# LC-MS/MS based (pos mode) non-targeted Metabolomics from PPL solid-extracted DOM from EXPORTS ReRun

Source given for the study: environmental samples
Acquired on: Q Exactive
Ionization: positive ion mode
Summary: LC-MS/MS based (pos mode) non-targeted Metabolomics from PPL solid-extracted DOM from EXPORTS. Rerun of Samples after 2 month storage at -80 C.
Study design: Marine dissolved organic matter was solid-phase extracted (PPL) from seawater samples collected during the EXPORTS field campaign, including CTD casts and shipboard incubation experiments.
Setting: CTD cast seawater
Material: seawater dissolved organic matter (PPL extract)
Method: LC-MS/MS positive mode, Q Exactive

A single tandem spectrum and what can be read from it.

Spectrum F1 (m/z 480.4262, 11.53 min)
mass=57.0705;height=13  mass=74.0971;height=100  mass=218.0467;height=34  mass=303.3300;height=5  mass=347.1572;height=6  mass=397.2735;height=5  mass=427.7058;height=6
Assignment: The ion is C26H58NO6+. Class: Organooxygen compounds. This scan alone may not settle the call.
Peak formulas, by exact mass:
57.0705 = C4H9+
